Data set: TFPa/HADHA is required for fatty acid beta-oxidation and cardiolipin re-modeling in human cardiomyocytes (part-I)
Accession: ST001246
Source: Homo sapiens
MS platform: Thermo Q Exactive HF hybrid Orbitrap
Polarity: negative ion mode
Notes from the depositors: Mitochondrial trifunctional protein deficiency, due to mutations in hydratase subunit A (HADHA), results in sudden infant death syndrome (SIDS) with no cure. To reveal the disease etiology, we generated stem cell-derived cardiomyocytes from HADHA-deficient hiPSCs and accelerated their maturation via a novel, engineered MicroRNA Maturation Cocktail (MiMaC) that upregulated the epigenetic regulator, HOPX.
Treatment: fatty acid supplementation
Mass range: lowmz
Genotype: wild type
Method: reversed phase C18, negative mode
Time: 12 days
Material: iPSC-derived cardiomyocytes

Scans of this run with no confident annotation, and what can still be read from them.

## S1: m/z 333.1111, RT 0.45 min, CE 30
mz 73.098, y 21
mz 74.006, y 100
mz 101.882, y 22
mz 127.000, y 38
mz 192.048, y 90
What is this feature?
Ion formula C15H22ClO6-; adduct and structure open. Another ion of the same compound would help confirm this. Much of the strong signal is not assigned to this ion.

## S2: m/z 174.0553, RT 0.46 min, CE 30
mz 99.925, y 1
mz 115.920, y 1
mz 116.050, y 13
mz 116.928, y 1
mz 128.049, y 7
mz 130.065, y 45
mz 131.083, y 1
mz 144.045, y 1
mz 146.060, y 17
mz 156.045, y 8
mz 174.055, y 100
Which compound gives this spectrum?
Precursor loses H2O to 156.045, CO to 146.060, CO2 to 130.065, CH2O2 to 128.049.

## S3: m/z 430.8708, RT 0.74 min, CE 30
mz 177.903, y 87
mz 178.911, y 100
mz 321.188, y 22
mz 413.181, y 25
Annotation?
Reads as inorganic or metal-containing ion.
